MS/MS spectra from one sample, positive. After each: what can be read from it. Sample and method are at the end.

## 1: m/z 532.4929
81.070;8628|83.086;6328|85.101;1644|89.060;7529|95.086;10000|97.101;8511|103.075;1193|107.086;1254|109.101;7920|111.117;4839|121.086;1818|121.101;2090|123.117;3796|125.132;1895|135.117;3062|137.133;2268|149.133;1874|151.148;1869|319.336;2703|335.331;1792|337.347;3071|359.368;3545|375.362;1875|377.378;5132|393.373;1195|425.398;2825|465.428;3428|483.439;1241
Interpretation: Small ions: 109.101 C8H13+, 97.101 C7H13+, 95.086 C7H11+, 89.060 C4H9O2+, 81.070 C6H9+. Tentative formulas, best first: C31H66NO5+ (score 0.35, explains 70%). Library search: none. Eluted at 8.8 min.

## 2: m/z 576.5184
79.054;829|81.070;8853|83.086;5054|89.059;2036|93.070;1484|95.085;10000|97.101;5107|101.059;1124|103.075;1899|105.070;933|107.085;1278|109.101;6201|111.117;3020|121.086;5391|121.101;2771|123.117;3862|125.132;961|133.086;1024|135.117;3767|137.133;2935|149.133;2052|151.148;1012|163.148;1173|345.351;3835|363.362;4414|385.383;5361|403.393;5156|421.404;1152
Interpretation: Small ions: 109.101 C8H13+, 97.101 C7H13+, 95.085 C7H11+, 83.086 C6H11+, 81.070 C6H9+. No formula scored well. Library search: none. Eluted at 8.8 min.

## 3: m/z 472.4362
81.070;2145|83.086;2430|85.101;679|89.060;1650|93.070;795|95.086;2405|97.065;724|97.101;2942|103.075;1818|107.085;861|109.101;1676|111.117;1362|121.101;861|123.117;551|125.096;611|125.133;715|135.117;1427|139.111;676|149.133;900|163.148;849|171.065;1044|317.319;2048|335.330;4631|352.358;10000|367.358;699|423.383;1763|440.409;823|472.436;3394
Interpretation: Tentative composition C28H58NO4+. Eluted at 9.0 min.

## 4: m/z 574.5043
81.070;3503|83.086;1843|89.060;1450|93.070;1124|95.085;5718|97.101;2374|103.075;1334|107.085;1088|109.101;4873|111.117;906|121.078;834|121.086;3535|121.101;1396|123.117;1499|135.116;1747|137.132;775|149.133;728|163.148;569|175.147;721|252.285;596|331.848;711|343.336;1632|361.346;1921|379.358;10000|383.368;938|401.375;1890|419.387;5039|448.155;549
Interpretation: Small ions: 109.101 C8H13+, 97.101 C7H13+, 95.085 C7H11+, 83.086 C6H11+, 81.070 C6H9+. Tentative formulas, best first: C33H68NO6+ (score 0.20, explains 66%). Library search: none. Eluted at 9.0 min.

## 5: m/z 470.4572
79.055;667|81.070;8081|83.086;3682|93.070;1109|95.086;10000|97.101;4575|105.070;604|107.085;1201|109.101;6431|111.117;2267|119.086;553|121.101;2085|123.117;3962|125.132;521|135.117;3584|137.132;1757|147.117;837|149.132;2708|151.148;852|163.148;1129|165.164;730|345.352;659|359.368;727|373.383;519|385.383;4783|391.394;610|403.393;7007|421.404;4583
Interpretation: Tentative composition C29H60NO3+. Eluted at 9.1 min.

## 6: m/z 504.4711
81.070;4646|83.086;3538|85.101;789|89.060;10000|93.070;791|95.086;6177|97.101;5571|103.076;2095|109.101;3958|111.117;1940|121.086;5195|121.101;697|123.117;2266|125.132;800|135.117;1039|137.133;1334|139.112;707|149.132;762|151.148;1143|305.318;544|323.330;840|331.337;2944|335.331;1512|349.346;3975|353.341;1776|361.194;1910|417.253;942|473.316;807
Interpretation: Small ions: 109.101 C8H13+, 97.101 C7H13+, 95.086 C7H11+, 89.060 C4H9O2+, 81.070 C6H9+. No formula scored well. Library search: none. Eluted at 9.1 min.

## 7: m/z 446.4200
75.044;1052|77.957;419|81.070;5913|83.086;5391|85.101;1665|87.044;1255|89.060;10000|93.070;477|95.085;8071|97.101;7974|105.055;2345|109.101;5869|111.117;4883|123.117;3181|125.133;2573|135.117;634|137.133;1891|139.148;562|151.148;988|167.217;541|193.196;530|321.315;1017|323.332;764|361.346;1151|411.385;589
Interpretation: Ion C26H56NO4+, likely [M+NH4]+ of C26H52O4; structure open. Eluted at 9.1 min.

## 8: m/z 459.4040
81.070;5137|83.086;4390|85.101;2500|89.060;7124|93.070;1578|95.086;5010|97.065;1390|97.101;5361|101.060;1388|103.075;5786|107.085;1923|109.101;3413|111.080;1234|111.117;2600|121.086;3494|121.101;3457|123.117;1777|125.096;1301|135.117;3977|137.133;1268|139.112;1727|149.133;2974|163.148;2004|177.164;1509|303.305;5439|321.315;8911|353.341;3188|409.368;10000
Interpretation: Small ions: 103.075 C5H11O2+, 97.101 C7H13+, 95.086 C7H11+, 89.060 C4H9O2+, 81.070 C6H9+. Tentative formulas, best first: C27H55O5+ (score 0.72, explains 87%). The first would be C27H54O5 as [M+H]+. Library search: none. Eluted at 9.2 min.

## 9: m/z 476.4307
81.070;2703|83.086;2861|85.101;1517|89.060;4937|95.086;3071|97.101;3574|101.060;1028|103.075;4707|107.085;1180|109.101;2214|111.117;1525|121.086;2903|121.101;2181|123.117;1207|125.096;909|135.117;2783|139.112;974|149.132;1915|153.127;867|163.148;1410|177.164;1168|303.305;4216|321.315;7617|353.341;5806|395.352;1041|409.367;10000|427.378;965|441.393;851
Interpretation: Small ions: 103.075 C5H11O2+, 97.101 C7H13+, 95.086 C7H11+, 89.060 C4H9O2+, 83.086 C6H11+. Tentative formulas, best first: C27H58NO5+ (score 0.45, explains 80%). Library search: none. Eluted at 9.2 min.

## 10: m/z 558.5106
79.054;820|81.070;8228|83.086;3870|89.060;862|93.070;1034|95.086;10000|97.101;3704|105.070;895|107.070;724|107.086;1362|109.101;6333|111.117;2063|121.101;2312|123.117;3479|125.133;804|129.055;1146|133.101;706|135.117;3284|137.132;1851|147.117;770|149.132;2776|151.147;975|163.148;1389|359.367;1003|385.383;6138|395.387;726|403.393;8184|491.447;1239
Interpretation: Ion C33H68NO5+, likely [M+NH4]+ of C33H64O5; structure open. Eluted at 9.2 min.

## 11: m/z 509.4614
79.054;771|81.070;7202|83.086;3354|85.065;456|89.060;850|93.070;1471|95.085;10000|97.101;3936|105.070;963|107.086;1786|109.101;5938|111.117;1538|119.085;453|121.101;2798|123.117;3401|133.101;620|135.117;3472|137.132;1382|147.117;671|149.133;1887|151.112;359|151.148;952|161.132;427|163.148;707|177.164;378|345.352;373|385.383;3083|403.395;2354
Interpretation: Small ions: 135.117 C10H15+, 109.101 C8H13+, 97.101 C7H13+, 95.085 C7H11+, 81.070 C6H9+. No formula scored well. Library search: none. Eluted at 9.2 min.

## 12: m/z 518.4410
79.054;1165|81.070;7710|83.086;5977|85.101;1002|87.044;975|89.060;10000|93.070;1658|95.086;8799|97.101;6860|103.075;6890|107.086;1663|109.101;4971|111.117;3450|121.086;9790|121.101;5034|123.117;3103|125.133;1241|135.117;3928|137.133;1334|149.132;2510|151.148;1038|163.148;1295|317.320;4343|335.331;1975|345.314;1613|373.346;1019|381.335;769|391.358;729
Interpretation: Ion C29H60NO6+, likely [M+NH4]+ of C29H56O6; structure open. A better scan would help confirm this. Eluted at 9.2 min.

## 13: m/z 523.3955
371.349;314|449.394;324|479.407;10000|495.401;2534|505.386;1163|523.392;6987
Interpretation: Losses from the precursor: H2O to 505.386, CO to 495.401, CO2 to 479.407. Tentative formulas, best first: C26H55N2O8+ (score 0.56, explains 81%); C29H56NaO6+ (score 0.10, explains 74%). The first would be C26H54N2O8 as [M+H]+. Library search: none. Eluted at 9.2 min.

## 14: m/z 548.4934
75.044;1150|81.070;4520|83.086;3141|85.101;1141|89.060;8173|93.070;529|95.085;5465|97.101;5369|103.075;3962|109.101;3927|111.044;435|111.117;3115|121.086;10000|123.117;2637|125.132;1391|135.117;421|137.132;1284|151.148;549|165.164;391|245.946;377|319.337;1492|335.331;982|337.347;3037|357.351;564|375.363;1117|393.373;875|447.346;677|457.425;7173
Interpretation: Small ions: 103.075 C5H11O2+, 97.101 C7H13+, 95.085 C7H11+, 89.060 C4H9O2+, 81.070 C6H9+. No formula scored well. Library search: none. Eluted at 9.3 min.

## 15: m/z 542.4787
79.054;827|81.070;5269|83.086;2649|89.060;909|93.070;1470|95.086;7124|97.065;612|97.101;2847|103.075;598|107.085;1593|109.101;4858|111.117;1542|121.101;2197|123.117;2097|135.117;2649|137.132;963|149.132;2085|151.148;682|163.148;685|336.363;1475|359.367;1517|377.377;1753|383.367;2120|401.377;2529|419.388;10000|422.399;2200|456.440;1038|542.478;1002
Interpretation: Small ions: 109.101 C8H13+, 97.101 C7H13+, 95.086 C7H11+, 83.086 C6H11+, 81.070 C6H9+. Tentative formulas, best first: C32H64NO5+ (score 0.29, explains 77%). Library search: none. Eluted at 9.3 min.

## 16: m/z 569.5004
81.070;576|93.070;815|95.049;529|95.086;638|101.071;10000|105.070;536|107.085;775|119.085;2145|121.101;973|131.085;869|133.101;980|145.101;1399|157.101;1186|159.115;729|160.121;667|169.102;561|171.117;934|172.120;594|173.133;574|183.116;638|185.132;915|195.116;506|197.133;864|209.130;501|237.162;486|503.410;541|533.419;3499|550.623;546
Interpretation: Small ions: 157.101 C12H13+, 145.101 C11H13+, 133.101 C10H13+, 119.085 C9H11+, 101.071 C4H9N2O+. No formula scored well. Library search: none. Eluted at 9.3 min.

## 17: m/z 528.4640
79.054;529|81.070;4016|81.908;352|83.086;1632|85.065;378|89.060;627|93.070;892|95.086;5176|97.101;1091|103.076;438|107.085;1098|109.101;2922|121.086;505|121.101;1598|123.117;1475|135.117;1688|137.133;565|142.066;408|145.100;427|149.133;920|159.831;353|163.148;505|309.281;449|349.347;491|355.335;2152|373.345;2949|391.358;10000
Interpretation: Small ions: 135.117 C10H15+, 109.101 C8H13+, 95.086 C7H11+, 83.086 C6H11+, 81.070 C6H9+. Tentative formulas, best first: C31H62NO5+ (score 0.09, explains 72%). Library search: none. Eluted at 9.4 min.

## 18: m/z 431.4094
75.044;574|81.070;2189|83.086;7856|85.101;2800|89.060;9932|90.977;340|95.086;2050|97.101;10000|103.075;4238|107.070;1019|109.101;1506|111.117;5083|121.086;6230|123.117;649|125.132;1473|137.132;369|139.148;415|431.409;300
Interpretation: Tentative composition C26H55O4+. Eluted at 9.4 min.

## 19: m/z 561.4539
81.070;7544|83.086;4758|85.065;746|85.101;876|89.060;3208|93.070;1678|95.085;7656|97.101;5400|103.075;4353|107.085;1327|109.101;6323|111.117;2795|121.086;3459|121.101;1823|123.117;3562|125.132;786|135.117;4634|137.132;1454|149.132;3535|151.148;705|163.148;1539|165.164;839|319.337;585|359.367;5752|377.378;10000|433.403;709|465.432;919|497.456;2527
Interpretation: Small ions: 109.101 C8H13+, 97.101 C7H13+, 95.085 C7H11+, 83.086 C6H11+, 81.070 C6H9+. No formula scored well. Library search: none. Eluted at 9.4 min.

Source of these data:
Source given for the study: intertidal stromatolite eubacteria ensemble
MS platform: Q Exactive
Preparation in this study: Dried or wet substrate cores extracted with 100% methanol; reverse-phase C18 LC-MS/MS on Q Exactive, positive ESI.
Study design: Stromatolite substrate cores from an intertidal barrage pool were sampled in triplicate at flagged sites over two days, with a few samples from a second site. The study profiles metabolites by depth in the core and by pool region, paired with water DOM samples.
Sample metadata: material: stromatolite substrate core; core depth: bottom; extract: methanol (100%); time: day 2; setting: Lower of pool; method: C18 reverse phase, positive ESI, Q Exactive
Project: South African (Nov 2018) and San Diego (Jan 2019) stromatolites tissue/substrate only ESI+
